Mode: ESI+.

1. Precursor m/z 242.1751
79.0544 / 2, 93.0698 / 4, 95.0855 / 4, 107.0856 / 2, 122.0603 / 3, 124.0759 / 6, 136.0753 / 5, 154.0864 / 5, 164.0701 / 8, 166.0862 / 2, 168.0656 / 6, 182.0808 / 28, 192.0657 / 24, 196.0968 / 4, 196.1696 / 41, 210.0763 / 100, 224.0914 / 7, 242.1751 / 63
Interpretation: Tentative composition C13H24NO3+. Some main peaks are unassigned, so the spectrum may be mixed. Retention time: 223 s.

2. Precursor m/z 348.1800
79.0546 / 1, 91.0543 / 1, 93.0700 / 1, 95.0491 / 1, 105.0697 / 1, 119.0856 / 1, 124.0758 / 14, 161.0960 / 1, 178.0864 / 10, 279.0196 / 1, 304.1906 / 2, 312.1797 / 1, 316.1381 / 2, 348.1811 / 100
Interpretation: Tentative composition C19H26NO5+. Retention time: 224 s.
Fragment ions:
79.0546: C6H7+
91.0543: C7H7+
93.0700: C7H9+
95.0491: C6H7O+
105.0697: C8H9+
119.0856: C9H11+
124.0758: C7H10NO+
161.0960: C11H13O+ (C8H13NO4 lost)
178.0864: C10H12NO2+ (C9H14O3 lost)
304.1906: C18H26NO3+ (CO2 lost)
348.1811: C19H26NO5+ precursor

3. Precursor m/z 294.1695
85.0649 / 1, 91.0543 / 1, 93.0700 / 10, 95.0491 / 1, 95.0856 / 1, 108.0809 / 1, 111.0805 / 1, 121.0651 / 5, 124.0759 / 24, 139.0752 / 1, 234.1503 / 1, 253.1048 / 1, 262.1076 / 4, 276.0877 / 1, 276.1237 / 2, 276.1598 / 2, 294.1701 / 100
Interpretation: Tentative composition C16H24NO4+. Retention time: 226 s.
Fragment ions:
85.0649: C5H9O+
93.0700: C7H9+
95.0856: C7H11+ (C9H13NO4 lost)
111.0805: C7H11O+ (C9H13NO3 lost)
121.0651: C8H9O+ (C8H15NO3 lost)
124.0759: C7H10NO+ (C9H14O3 lost)
276.1598: C16H22NO3+ (H2O lost)
294.1701: C16H24NO4+ precursor

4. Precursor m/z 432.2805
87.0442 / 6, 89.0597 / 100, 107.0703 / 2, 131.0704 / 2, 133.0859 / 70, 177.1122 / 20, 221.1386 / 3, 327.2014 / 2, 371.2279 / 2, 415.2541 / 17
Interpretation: [M+NH4]+ of C18H38O10, probably Nonaethylene glycol, OCCOCCOCCOCCOCCOCCOCCOCCOCCO. Retention time: 227 s.
Fragment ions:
87.0442: C4H7O2+
89.0597: C4H9O2+
133.0859: C6H13O3+
177.1122: C8H17O4+
415.2541: C18H39O10+ (NH3 lost)
Possible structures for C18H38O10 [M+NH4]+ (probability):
Nonaethylene glycol, OCCOCCOCCOCCOCCOCCOCCOCCOCCO: 0.88
something else: 0.12

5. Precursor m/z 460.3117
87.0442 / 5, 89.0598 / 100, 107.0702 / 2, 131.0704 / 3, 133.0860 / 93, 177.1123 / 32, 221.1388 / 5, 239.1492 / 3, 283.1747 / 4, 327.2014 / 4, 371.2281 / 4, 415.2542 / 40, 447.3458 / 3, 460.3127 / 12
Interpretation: [M+NH4]+ of C20H42O10; best candidate, uncertain: PEG-10EO, CCOCCOCCOCCOCCOCCOCCOCCOCCOCCO. Retention time: 228 s.
Fragment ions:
87.0442: C4H7O2+
89.0598: C4H9O2+
133.0860: C6H13O3+
177.1123: C8H17O4+
221.1388: C10H21O5+
327.2014: C14H31O8+ (C6H15NO2 lost)
371.2281: C16H35O9+ (C4H11NO lost)
415.2542: C18H39O10+ (C2H7N lost)
460.3127: C20H46NO10+ precursor
Possible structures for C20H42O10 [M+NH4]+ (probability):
PEG-10EO, CCOCCOCCOCCOCCOCCOCCOCCOCCOCCO: 0.55
something else: 0.45

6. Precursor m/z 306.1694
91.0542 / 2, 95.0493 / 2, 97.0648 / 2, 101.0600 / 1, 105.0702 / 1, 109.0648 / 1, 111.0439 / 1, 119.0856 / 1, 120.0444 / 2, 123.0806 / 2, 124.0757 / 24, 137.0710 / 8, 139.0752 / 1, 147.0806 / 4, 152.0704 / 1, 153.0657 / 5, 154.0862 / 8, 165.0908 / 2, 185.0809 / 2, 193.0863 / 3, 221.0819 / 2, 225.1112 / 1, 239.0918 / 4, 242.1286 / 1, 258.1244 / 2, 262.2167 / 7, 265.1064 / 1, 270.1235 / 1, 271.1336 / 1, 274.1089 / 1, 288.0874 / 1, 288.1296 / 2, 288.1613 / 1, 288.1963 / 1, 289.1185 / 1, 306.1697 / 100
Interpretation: Tentative composition C17H24NO4+. This scan alone may not settle the call. Retention time: 233 s.
Fragment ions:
91.0542: C7H7+
95.0493: C6H7O+
97.0648: C6H9O+
119.0856: C9H11+ (C8H13NO4 lost)
120.0444: C7H6NO+ (C10H18O3 lost)
123.0806: C8H11O+ (C9H13NO3 lost)
124.0757: C7H10NO+ (C10H14O3 lost)
147.0806: C10H11O+ (C7H13NO3 lost)
152.0704: C8H10NO2+ (C9H14O2 lost)
154.0862: C8H12NO2+ (C9H12O2 lost)
165.0908: C10H13O2+ (C7H11NO2 lost)
185.0809: C9H13O4+ (C8H11N lost)
193.0863: C11H13O3+ (C6H11NO lost)
221.0819: C12H13O4+ (C5H11N lost)
306.1697: C17H24NO4+ precursor

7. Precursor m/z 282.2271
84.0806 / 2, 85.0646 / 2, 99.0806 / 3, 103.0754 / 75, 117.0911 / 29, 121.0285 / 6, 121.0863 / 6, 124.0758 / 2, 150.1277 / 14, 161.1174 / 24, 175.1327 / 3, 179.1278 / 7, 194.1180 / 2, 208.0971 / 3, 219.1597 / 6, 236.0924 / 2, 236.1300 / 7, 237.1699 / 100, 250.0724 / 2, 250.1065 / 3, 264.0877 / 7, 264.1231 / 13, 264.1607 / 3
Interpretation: C13H32NO5+; most likely C13H28O5 as [M+NH4]+. No structure assigned. Retention time: 233 s.
Fragment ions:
103.0754: C5H11O2+ (C8H21NO3 lost)
117.0911: C6H13O2+ (C7H19NO3 lost)
121.0863: C5H13O3+ (C8H19NO2 lost)
150.1277: C10H16N+ (C3H16O5 lost)
179.1278: C8H19O4+ (C5H13NO lost)
219.1597: C11H23O4+ (C2H9NO lost)
237.1699: C11H25O5+ (C2H7N lost)

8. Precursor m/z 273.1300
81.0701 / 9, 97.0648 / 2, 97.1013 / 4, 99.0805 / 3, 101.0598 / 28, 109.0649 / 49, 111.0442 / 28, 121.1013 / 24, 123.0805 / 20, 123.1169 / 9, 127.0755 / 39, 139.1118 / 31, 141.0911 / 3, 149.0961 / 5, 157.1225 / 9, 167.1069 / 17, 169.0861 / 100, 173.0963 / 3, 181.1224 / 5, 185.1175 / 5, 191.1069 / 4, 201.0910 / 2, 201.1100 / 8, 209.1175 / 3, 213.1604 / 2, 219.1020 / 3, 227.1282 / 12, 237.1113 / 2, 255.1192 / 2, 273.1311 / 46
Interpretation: Tentative composition C11H22NaO6+. This scan alone may not settle the call. Retention time: 233 s.
Fragment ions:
81.0701: C6H9+ (C5H13NaO6 lost)
101.0598: C5H9O2+ (C6H13NaO4 lost)
109.0649: C7H9O+ (C4H13NaO5 lost)
111.0442: C6H7O2+ (C5H15NaO4 lost)
121.1013: C9H13+ (C2H9NaO6 lost)
123.0805: C8H11O+ (C3H11NaO5 lost)
123.1169: C9H15+ (C2H7NaO6 lost)
127.0755: C7H11O2+ (C4H11NaO4 lost)
139.1118: C9H15O+ (C2H7NaO5 lost)
149.0961: C10H13O+ (CH9NaO5 lost)
157.1225: C9H17O2+ (C2H5NaO4 lost)
167.1069: C10H15O2+ (CH7NaO4 lost)
169.0861: C9H13O3+ (C2H9NaO3 lost)
181.1224: C11H17O2+ (H5NaO4 lost)
185.1175: C10H17O3+ (CH5NaO3 lost)
201.1100: C8H18NaO4+ (C3H4O2 lost)
273.1311: C11H22NaO6+ precursor

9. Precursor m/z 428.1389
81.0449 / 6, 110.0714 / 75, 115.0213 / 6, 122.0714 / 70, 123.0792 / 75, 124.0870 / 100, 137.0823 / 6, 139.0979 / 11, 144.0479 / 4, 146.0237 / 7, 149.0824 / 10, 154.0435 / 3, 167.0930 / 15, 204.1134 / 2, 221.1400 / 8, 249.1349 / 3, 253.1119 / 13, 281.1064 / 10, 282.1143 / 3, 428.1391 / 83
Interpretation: Tentative formulas, best first: C20H22N5O4S+ (100% of fragment height). The first would be C20H21N5O4S as [M+H]+. Under C20H22N5O4S+: assigned ions: 281.1064 C12H17N4O2S+, 253.1119 C11H17N4OS+, 167.0930 C7H11N4O+, 149.0824 C7H9N4+, 139.0979 C6H11N4+, 137.0823 C6H9N4+, 124.0870 C6H10N3+, 122.0714 C6H8N3+, 115.0213 C5H7OS+, 110.0714 C5H8N3+, 81.0449 C4H5N2+. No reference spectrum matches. Retention time: 234 s.

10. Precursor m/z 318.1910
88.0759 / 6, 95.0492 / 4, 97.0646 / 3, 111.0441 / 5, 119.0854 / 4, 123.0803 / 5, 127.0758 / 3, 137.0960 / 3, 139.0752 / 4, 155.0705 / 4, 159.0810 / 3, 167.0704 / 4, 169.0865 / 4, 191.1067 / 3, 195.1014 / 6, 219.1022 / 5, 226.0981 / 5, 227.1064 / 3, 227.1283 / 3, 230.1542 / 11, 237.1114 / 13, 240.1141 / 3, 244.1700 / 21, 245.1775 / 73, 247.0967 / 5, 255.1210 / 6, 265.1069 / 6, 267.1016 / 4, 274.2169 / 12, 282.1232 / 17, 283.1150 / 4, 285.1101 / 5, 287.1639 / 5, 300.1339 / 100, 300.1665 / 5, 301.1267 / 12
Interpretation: The ion is C15H28NO6+. This scan alone may not settle the call. Retention time: 235 s.

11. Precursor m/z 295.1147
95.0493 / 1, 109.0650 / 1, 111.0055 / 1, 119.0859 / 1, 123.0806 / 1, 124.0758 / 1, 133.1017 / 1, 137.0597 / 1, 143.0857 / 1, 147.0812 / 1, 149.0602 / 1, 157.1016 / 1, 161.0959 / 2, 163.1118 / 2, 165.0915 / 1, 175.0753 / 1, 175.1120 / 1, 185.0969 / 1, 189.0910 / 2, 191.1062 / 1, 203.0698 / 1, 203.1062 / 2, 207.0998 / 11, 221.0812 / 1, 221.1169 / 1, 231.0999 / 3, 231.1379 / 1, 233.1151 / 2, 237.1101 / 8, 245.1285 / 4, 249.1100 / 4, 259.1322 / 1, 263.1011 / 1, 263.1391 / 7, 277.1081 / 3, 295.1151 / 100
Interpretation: Tentative composition C13H20NaO6+. This scan alone may not settle the call. Retention time: 236 s.
Fragment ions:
95.0493: C6H7O+
109.0650: C7H9O+ (C6H11NaO5 lost)
111.0055: C3H4NaO3+ (C10H16O3 lost)
119.0859: C9H11+ (C4H9NaO6 lost)
123.0806: C8H11O+ (C5H9NaO5 lost)
133.1017: C10H13+ (C3H7NaO6 lost)
137.0597: C8H9O2+ (C5H11NaO4 lost)
143.0857: C11H11+ (C2H9NaO6 lost)
147.0812: C10H11O+ (C3H9NaO5 lost)
149.0602: C9H9O2+ (C4H11NaO4 lost)
157.1016: C12H13+ (CH7NaO6 lost)
161.0959: C11H13O+ (C2H7NaO5 lost)
163.1118: C11H15O+ (C2H5NaO5 lost)
165.0915: C10H13O2+ (C3H7NaO4 lost)
175.0753: C11H11O2+ (C2H9NaO4 lost)
175.1120: C12H15O+ (CH5NaO5 lost)
189.0910: C12H13O2+ (CH7NaO4 lost)
191.1062: C12H15O2+ (CH5NaO4 lost)
203.0698: C12H11O3+ (CH9NaO3 lost)
203.1062: C13H15O2+ (H5NaO4 lost)
207.0998: C10H16NaO3+ (C3H4O3 lost)
221.0812: C12H13O4+ (CH7NaO2 lost)
221.1169: C13H17O3+ (H3NaO3 lost)
231.0999: C12H16NaO3+ (CH2O2 + H2O lost)
233.1151: C12H18NaO3+ (CH2O3 lost)
237.1101: C11H18NaO4+ (C2H2O2 lost)
249.1100: C12H18NaO4+ (CH2O2 lost)
295.1151: C13H20NaO6+ precursor

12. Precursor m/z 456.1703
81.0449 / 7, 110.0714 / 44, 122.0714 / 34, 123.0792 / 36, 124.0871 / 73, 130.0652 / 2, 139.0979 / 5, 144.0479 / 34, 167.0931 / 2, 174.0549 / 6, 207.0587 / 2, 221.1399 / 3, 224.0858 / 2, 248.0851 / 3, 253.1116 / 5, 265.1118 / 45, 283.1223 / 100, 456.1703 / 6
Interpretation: Tentative formulas, best first: C22H26N5O4S+ (100% of fragment height). The first would be C22H25N5O4S as [M+H]+. Under C22H26N5O4S+: fragment formulas: 265.1118 C12H17N4OS+, 253.1116 C11H17N4OS+, 174.0549 C10H8NO2+, 144.0479 C6H10NOS+, 139.0979 C6H11N4+, 124.0871 C6H10N3+, 122.0714 C6H8N3+, 110.0714 C5H8N3+, 81.0449 C4H5N2+. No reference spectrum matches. Retention time: 238 s.

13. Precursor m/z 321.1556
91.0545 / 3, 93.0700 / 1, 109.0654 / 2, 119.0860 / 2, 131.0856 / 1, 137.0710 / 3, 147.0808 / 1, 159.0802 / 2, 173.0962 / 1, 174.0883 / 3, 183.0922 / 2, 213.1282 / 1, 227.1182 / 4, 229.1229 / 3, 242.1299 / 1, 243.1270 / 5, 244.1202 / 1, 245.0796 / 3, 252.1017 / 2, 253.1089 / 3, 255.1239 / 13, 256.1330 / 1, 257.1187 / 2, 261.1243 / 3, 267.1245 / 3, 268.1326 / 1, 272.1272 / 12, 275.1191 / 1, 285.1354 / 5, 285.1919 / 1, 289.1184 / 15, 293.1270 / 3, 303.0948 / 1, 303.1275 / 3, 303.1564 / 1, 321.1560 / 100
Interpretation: C15H21N4O4+; most likely C15H20N4O4 as [M+H]+. No structure assigned. Class: Carboxylic acids and derivatives. This scan alone may not settle the call. Retention time: 238 s.
Fragment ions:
91.0545: C7H7+
93.0700: C7H9+
109.0654: C7H9O+
119.0860: C9H11+
131.0856: C10H11+ (C5H10N4O4 lost)
137.0710: C7H9N2O+ (C8H12N2O3 lost)
147.0808: C10H11O+ (C5H10N4O3 lost)
159.0802: C11H11O+ (C4H10N4O3 lost)
173.0962: C12H13O+ (C3H8N4O3 lost)
174.0883: C6H12N3O3+ (C9H9NO lost)
183.0922: C12H11N2+ (C3H10N2O4 lost)
227.1182: C14H15N2O+ (CH6N2O3 lost)
242.1299: C14H16N3O+ (CH5NO3 lost)
245.0796: C12H11N3O3+•
252.1017: C14H12N4O+•
253.1089: C14H13N4O+ (CH8O3 lost)
255.1239: C14H15N4O+ (CH6O3 lost)
261.1243: C14H17N2O3+ (CH4N2O lost)
267.1245: C15H15N4O+ (3 H2O lost)
272.1272: C14H16N4O2+•
285.1354: C15H17N4O2+ (2 H2O lost)
321.1560: C15H21N4O4+ precursor
Possible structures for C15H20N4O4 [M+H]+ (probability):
NC(N)=NCCCC(=O)C(=O)NC(Cc1ccccc1)C(=O)O (in silico): 0.15
something else: 0.85

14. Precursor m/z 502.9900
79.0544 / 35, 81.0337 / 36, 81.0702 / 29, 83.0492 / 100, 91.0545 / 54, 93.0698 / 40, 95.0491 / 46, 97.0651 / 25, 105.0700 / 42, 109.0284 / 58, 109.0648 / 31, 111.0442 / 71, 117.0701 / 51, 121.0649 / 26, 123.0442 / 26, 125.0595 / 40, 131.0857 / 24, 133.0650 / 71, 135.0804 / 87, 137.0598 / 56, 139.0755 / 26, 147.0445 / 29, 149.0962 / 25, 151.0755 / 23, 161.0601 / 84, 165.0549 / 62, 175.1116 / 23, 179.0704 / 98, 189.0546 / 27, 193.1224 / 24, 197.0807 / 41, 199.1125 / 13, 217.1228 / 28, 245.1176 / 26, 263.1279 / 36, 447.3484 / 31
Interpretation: Fragments with one fitting formula: 149.0962 C10H13O+, 139.0755 C8H11O2+, 135.0804 C9H11O+, 131.0857 C10H11+, 125.0595 C7H9O2+, 123.0442 C7H7O2+, 121.0649 C8H9O+, 117.0701 C9H9+, 111.0442 C6H7O2+, 109.0648 C7H9O+, 109.0284 C6H5O2+, 105.0700 C8H9+, 97.0651 C6H9O+, 95.0491 C6H7O+, 93.0698 C7H9+, 91.0545 C7H7+, 83.0492 C5H7O+, 81.0702 C6H9+, 81.0337 C5H5O+, 79.0544 C6H7+. Possible markers: 91.0545 (benzyl or tropylium). No confident formula. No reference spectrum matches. Retention time: 238 s.

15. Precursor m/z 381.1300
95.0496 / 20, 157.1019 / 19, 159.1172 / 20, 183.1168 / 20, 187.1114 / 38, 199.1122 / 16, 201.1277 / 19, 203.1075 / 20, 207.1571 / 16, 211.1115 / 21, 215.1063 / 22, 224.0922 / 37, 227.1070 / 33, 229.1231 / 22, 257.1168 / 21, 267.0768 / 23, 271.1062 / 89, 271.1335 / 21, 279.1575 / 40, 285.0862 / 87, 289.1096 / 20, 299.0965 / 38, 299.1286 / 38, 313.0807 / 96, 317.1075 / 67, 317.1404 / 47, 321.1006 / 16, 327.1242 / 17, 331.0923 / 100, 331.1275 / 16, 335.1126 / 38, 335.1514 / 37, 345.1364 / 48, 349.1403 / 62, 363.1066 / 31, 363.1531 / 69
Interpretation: The ion is C17H21N2O8+. This scan alone may not settle the call. Retention time: 238 s.

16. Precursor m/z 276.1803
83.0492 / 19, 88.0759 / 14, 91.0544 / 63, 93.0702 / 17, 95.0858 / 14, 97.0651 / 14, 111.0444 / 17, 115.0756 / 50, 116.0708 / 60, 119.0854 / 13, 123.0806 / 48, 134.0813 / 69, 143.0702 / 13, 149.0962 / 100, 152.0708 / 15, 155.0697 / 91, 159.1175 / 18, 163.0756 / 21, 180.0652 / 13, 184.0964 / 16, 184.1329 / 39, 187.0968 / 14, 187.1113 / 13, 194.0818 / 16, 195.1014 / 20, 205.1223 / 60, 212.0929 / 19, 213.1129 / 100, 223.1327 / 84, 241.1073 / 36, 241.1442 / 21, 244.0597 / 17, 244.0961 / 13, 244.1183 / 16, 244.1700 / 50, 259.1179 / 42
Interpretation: Tentative composition C13H26NO5+. This scan alone may not settle the call. Retention time: 239 s.
Fragment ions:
83.0492: C5H7O+ (C8H19NO4 lost)
91.0544: C7H7+ (C6H19NO5 lost)
93.0702: C7H9+ (C6H17NO5 lost)
95.0858: C7H11+ (C6H15NO5 lost)
97.0651: C6H9O+ (C7H17NO4 lost)
111.0444: C6H7O2+ (C7H19NO3 lost)
115.0756: C6H11O2+ (C7H15NO3 lost)
119.0854: C9H11+ (C4H15NO5 lost)
123.0806: C8H11O+ (C5H15NO4 lost)
143.0702: C7H11O3+ (C6H15NO2 lost)
149.0962: C10H13O+ (C3H13NO4 lost)
159.1175: C12H15+ (CH11NO5 lost)
163.0756: C10H11O2+ (C3H15NO3 lost)
184.1329: C10H18NO2+ (C3H8O3 lost)
187.0968: C9H15O4+ (C4H11NO lost)
187.1113: C13H15O+ (H11NO4 lost)
195.1014: C11H15O3+ (C2H11NO2 lost)
205.1223: C13H17O2+ (H9NO3 lost)
213.1129: C11H17O4+ (C2H9NO lost)
223.1327: C13H19O3+ (2 H2O + NH3 lost)
241.1442: C13H21O4+ (H2O + NH3 lost)

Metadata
Organism: Pseudo-nitzschia hasleana
Instrument: Q-Exactive
Preparation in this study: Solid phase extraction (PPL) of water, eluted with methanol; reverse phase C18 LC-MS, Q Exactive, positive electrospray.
Extract: filtered (DOM)
Material: culture dissolved organic matter
Dataset: Pseudonitzschia Metabolomes
